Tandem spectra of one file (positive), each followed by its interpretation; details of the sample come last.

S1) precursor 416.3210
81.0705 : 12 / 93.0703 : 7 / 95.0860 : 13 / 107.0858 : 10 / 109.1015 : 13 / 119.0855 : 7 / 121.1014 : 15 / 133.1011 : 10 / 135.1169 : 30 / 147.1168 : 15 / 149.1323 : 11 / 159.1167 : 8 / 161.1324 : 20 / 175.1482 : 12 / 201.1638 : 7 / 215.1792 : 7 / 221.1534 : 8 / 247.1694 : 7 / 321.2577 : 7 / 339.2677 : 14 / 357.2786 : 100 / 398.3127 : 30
Small ions: 161.1324 C12H17+, 159.1167 C12H15+, 149.1323 C11H17+, 147.1168 C11H15+, 135.1169 C10H15+, 133.1011 C10H13+, 119.0855 C9H11+, 109.1015 C8H13+, 107.0858 C8H11+, 95.0860 C7H11+, 93.0703 C7H9+, 81.0705 C6H9+. Formula: undetermined. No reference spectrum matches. RT 329 s.

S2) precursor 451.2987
76.0222 : 38 "C2H6NS+" / 79.0547 : 9 "C6H7+" / 81.0705 : 46 "C6H9+" / 93.0703 : 14 "C7H9+" / 95.0861 : 29 "C7H11+" / 105.0701 : 7 "C8H9+" / 107.0860 : 18 "C8H11+" / 109.1015 : 23 "C8H13+" / 116.0167 : 24 "C4H6NOS+" / 119.0857 : 6 "C9H11+" / 121.1015 : 20 / 123.1171 : 12 "C9H15+" / 133.1013 : 8 "C10H13+" / 135.1166 : 12 "C10H15+" / 137.1326 : 6 "C10H17+" / 144.0114 : 24 "C5H6NO2S+" / 147.1168 : 6 "C11H15+" / 149.1322 : 18 "C11H17+" / 161.1326 : 8 "C12H17+" / 162.0219 : 100 "C5H8NO3S+" / 163.1483 : 8 "C12H19+" / 179.0484 : 84
Best ion formula, uncertain: C25H43N2O3S+. Class: Carboxylic acids and derivatives. Estimated probability 0.79. RT 332 s.

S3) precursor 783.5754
107.0862 : 4 / 145.1011 : 26 "C11H13+" / 147.1169 : 5 "C11H15+" / 149.1324 : 9 "C11H17+" / 159.1165 : 4 / 161.1324 : 4 "C12H17+" / 199.1481 : 5 "C15H19+" / 201.1638 : 4 / 213.1636 : 5 "C16H21+" / 215.1790 : 8 "C16H23+" / 245.1535 : 5 "C16H21O2+" / 309.2575 : 87 "C23H33+" / 310.2610 : 8 / 319.2424 : 8 "C24H31+" / 337.2522 : 24 "C24H33O+" / 355.2631 : 95 "C24H35O2+" / 356.2667 : 8 / 357.2766 : 12 / 373.2737 : 100 "C24H37O3+" / 374.2766 : 8 / 375.2827 : 4 / 391.2841 : 33 "C24H39O4+"
Best ion formula, uncertain: C48H79O8+. This spectrum alone may not be enough to confirm it. Estimated probability 0.59. RT 327 s.
Structure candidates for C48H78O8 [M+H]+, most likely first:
  CC(CCC(=O)O)C1CCC2C3C(O)CC4CC(OC(=O)CCC(C)C5CCC6C7C(O)CC8CC(O)CCC8(C)C7CC(O)C56C)CCC4(C)C3CCC12C, p=20%
  CC(CCC(=O)OC1CCC2(C)C(C1)CC(O)C1C2CC(O)C2(C)C(C(C)CCC(=O)O)CCC12)C1CCC2C3CCC4CC(O)CCC4(C)C3CC(O)C12C, p=5%
  CC(CCC(=O)OC1CCC2(C)C(C1)CC(O)C1C2CC(O)C2(C)C(C(C)CCC(=O)O)CCC12)C1CCC2C3C(O)CC4CC(O)CCC4(C)C3CCC12C, p=4%
  none of these, p=71%

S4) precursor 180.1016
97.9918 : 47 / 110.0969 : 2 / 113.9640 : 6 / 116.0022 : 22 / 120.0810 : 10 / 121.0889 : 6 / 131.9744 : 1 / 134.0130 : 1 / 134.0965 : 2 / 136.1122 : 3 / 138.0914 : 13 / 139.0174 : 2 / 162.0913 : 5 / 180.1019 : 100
Best ion formula, uncertain: C10H14NO2+. RT 317 s.

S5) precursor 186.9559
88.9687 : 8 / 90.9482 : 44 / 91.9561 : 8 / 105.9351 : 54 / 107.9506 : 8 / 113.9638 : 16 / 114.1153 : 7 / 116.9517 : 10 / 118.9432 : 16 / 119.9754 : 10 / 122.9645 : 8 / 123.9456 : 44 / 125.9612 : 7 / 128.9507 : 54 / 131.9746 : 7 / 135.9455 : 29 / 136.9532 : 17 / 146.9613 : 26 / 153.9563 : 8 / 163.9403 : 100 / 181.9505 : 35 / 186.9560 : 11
Likely inorganic or metal-containing ion. Estimated probability 0.80. RT 307 s.

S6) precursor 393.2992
81.0704 : 13 "C6H9+" / 93.0703 : 7 "C7H9+" / 95.0859 : 15 "C7H11+" / 105.0702 : 7 "C8H9+" / 107.0858 : 11 "C8H11+" / 109.1013 : 12 "C8H13+" / 119.0857 : 8 "C9H11+" / 121.1013 : 10 / 133.1014 : 12 "C10H13+" / 135.1169 : 14 "C10H15+" / 147.1170 : 13 "C11H15+" / 149.1324 : 8 "C11H17+" / 161.1325 : 14 "C12H17+" / 175.1476 : 12 "C13H19+" / 189.1639 : 10 "C14H21+" / 195.1382 : 9 "C12H19O2+" / 215.1797 : 17 "C16H23+" / 221.1535 : 9 "C14H21O2+" / 247.1697 : 13 "C16H23O2+" / 321.2575 : 9 "C24H33+" / 339.2669 : 13 / 357.2786 : 100 "C24H37O2+"
Likely Deoxycholic acid, CC(CCC(=O)O)C1CCC2C3CCC4CC(O)CCC4(C)C3CC(O)C12C or a close isomer (C24H40O4, [M+H]+). Class: Steroids and steroid derivatives. Estimated probability 0.70. RT 347 s.
Structure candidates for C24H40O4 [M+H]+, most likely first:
  Deoxycholic acid, CC(CCC(=O)O)C1CCC2C3CCC4CC(O)CCC4(C)C3CC(O)C12C, p=38%
  Hyodeoxycholic acid, CC(CCC(=O)O)C1CCC2C3CC(O)C4CC(O)CCC4(C)C3CCC12C, p=11%
  ChenoDeoxyCholic acid, CC(CCC(=O)O)C1CCC2C3C(O)CC4CC(O)CCC4(C)C3CCC12C, p=11%
  CC(CCC(=O)O)C1CCC2C3CCC4CC(O)CCC4(C)C3C(O)CC12C, p=4%
  none of these, p=36%

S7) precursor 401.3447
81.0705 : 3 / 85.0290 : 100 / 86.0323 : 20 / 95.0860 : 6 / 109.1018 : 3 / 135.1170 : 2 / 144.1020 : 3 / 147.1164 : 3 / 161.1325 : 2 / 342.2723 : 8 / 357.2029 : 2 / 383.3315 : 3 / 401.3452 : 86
Best ion formula, uncertain: C23H46NO4+. The selected precursor is its M+1 isotope peak. Estimated probability 0.68. RT 341 s.

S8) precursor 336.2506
111.9007 : 1 / 180.0998 : 15 "C8H15NNaO2+" / 194.1157 : 14 "C9H17NNaO2+" / 208.1309 : 5 "C10H19NNaO2+" / 221.1175 : 2 / 336.2510 : 100 "C18H35NNaO3+ (precursor)"
Ion formula C18H35NNaO3+; adduct and structure open. This scan alone may not settle the call. Estimated probability 0.90. RT 334 s.
Structure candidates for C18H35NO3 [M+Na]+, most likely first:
  N-palmitoylglycine, CCCCCCCCCCCCCCCC(=O)NCC(=O)O, p=22%
  none of these, p=78%

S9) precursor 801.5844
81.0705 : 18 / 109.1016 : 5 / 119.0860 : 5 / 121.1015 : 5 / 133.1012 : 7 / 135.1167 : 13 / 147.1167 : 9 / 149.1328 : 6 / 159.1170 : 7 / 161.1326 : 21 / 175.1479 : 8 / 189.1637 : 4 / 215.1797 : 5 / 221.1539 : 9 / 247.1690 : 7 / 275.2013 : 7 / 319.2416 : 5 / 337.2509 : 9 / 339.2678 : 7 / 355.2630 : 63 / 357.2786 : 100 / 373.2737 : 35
Small ions: 161.1326 C12H17+, 159.1170 C12H15+, 149.1328 C11H17+, 147.1167 C11H15+, 135.1167 C10H15+, 133.1012 C10H13+, 81.0705 C6H9+. Formula: undetermined. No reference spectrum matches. RT 314 s.

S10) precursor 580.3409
76.0222 : 46 "C2H6NS+" / 79.0549 : 5 "C6H7+" / 81.0705 : 46 "C6H9+" / 93.0704 : 10 "C7H9+" / 95.0860 : 21 "C7H11+" / 107.0859 : 10 "C8H11+" / 109.1015 : 14 "C8H13+" / 116.0167 : 14 "C4H6NOS+" / 121.1014 : 16 / 123.1169 : 9 "C9H15+" / 130.0500 : 9 "C5H8NO3+" / 135.1168 : 7 "C10H15+" / 137.1325 : 5 "C10H17+" / 142.0320 : 4 "C6H8NOS+" / 144.0114 : 15 "C5H6NO2S+" / 149.1326 : 10 "C11H17+" / 162.0219 : 76 "C5H8NO3S+" / 179.0484 : 100 / 215.0490 : 4 / 233.0589 : 26 "C8H13N2O4S+" / 245.0577 : 4 / 308.0909 : 28
Best ion formula, uncertain: C30H50N3O6S+. Class: Carboxylic acids and derivatives. Estimated probability 0.89. RT 350 s.

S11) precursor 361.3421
81.0704 : 26 "C6H9+" / 83.0862 : 23 "C6H11+" / 95.0861 : 27 "C7H11+" / 97.1016 : 24 "C7H13+" / 109.1016 : 17 "C8H13+" / 111.1169 : 11 "C8H15+" / 121.1013 : 10 / 133.1015 : 8 "C10H13+" / 135.1167 : 8 "C10H15+" / 137.1327 : 8 "C10H17+" / 147.1168 : 9 "C11H15+" / 149.1327 : 11 "C11H17+" / 161.1332 : 11 "C12H17+" / 165.1273 : 9 "C11H17O+" / 175.1477 : 9 "C13H19+" / 245.2266 : 28 / 263.2369 : 45 / 280.2635 : 65 "C18H34NO+" / 281.2475 : 13 / 298.2740 : 100 "C18H36NO2+" / 299.2581 : 29 / 316.2845 : 9 "C18H38NO3+"
Best ion formula, uncertain: C20H45N2O3+. This ion alone may not settle the call. Estimated probability 0.77. RT 322 s.

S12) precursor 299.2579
81.0706 : 13 "C6H9+" / 83.0861 : 9 "C6H11+" / 85.1017 : 9 "C6H13+" / 95.0861 : 17 "C7H11+" / 97.1015 : 5 "C7H13+" / 107.0853 : 3 "C8H11+" / 109.1017 : 11 "C8H13+" / 111.1172 : 3 "C8H15+" / 123.1172 : 5 "C9H15+" / 161.1327 : 2 "C12H17+" / 171.1167 : 2 / 179.0335 : 5 / 197.0444 : 5 / 211.1460 : 2 / 220.1479 : 3 / 229.1537 : 6 / 238.1576 : 6 / 245.2259 : 2 "C18H29+" / 247.1642 : 9 / 253.1948 : 4 / 256.1694 : 9 / 299.2580 : 100 "C18H35O3+ (precursor)"
Tentatively the lipid MG 15:0 (C18H36O4, [M+H-H2O]+). Estimated probability 0.57. RT 339 s.

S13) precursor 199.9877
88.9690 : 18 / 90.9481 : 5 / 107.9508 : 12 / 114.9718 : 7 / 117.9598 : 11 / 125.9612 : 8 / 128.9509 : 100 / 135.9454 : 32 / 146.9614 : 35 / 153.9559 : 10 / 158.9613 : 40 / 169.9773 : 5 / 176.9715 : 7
Likely inorganic or metal-containing ion. Estimated probability 0.80. RT 312 s.

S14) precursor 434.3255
81.0706 : 8 "C6H9+" / 95.0861 : 7 "C7H11+" / 107.0859 : 6 "C8H11+" / 109.1013 : 6 "C8H13+" / 121.1013 : 7 / 133.1011 : 5 "C10H13+" / 135.1170 : 9 "C10H15+" / 147.1168 : 8 "C11H15+" / 149.1324 : 7 "C11H17+" / 161.1323 : 6 "C12H17+" / 175.1482 : 6 "C13H19+" / 195.1374 : 8 "C12H19O2+" / 215.1791 : 13 "C16H23+" / 221.1533 : 8 "C14H21O2+" / 243.2102 : 5 "C18H27+" / 247.1697 : 7 "C16H23O2+" / 261.1840 : 5 / 321.2561 : 9 / 339.2690 : 13 "C24H35O+" / 357.2787 : 100 "C24H37O2+" / 358.2813 : 7 / 416.2854 : 6
Best ion formula, uncertain: C26H44NO4+. Estimated probability 0.53. RT 343 s.

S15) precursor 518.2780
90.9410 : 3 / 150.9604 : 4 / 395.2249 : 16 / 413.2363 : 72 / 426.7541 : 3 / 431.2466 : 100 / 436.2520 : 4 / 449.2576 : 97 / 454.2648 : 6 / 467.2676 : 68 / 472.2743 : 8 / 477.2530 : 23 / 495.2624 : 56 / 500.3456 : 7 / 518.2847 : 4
Candidate ion formulas, none certain: C25H44NO8S+, score 0.71. If right, neutral C25H43NO8S, [M+H]+. Assuming C25H44NO8S+: assigned ions: 477.2530 C23H41O8S+, 472.2743 C24H42NO6S+, 449.2576 C22H41O7S+, 431.2466 C22H39O6S+, 413.2363 C22H37O5S+, 395.2249 C22H35O4S+. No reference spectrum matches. RT 325 s.

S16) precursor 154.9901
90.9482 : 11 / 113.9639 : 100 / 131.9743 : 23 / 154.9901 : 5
Likely inorganic or metal-containing ion. Estimated probability 0.80. RT 350 s.

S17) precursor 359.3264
81.0705 : 26 "C6H9+" / 93.0704 : 12 "C7H9+" / 95.0861 : 20 "C7H11+" / 107.0858 : 11 "C8H11+" / 109.1014 : 23 "C8H13+" / 121.1015 : 21 / 123.1173 : 13 "C9H15+" / 135.1172 : 16 "C10H15+" / 139.1118 : 9 "C9H15O+" / 141.1278 : 12 "C9H17O+" / 147.1178 : 8 "C11H15+" / 149.1330 : 8 "C11H17+" / 158.1175 : 31 "C8H16NO2+" / 172.1337 : 30 "C9H18NO2+" / 173.1179 : 12 "C9H17O3+" / 243.2110 : 11 / 261.2212 : 9 / 279.2311 : 46 / 295.0845 : 16 / 296.2584 : 100 "C18H34NO2+" / 341.1728 : 9 / 341.2468 : 11
Best ion formula, uncertain: C20H43N2O3+. Estimated probability 0.67. RT 334 s.

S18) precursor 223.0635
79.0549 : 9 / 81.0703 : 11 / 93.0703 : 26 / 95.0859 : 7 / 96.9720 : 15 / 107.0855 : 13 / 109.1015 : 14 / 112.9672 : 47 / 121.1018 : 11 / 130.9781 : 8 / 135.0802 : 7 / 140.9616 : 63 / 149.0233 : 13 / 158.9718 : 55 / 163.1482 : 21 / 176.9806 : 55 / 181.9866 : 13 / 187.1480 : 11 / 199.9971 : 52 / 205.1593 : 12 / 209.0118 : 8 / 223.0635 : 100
Small ions: 135.0802 C9H11O+, 107.0855 C8H11+, 95.0859 C7H11+, 93.0703 C7H9+, 81.0703 C6H9+. Formula: undetermined. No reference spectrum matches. RT 351 s.

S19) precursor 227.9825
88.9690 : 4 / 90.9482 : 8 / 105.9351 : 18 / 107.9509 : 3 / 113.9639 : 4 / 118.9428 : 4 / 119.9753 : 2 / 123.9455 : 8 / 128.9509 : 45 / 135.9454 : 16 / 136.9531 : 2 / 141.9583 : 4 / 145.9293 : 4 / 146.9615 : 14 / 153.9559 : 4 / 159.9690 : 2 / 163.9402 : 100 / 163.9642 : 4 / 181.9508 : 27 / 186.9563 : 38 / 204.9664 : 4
Likely inorganic or metal-containing ion. Estimated probability 0.80. RT 322 s.

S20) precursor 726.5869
270.2789 : 2 / 282.2791 : 12 "C18H36NO+" / 300.2895 : 14 "C18H38NO2+" / 318.3001 : 100 "C18H40NO3+"
Best ion formula, uncertain: C42H80NO8+. Estimated probability 0.82. RT 308 s.

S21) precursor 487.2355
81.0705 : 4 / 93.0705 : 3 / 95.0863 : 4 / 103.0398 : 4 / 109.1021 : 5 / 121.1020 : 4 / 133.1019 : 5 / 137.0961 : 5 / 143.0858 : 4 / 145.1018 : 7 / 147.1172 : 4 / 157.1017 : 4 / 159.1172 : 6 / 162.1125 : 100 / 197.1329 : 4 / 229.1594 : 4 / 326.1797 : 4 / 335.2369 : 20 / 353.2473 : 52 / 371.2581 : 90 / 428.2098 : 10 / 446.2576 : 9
Best ion formula, uncertain: C24H39O8S+. Much of the strong signal is not assigned to this ion. RT 311 s.

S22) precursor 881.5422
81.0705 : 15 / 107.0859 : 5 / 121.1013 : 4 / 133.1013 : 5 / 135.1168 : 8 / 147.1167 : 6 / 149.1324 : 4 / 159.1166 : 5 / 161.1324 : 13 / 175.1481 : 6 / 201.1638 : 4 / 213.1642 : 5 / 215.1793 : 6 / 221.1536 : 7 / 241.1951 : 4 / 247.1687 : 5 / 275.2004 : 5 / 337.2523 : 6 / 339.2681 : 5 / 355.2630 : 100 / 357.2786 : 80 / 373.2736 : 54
Small ions: 161.1324 C12H17+, 147.1167 C11H15+, 135.1168 C10H15+, 81.0705 C6H9+. Formula: undetermined. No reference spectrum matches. RT 314 s.

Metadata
Organism: Mus musculus
Acquired on: Q Exactive
Method: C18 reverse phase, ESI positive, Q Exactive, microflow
Time: day 96
Material: feces
Health: healthy
Extract: methanol-water (4:1)
Diet phase: returned to normal diet
Treatment: iron-supplemented diet (0.6% Fe)
Study: 09182020 Mouse diet study microflow
Accession: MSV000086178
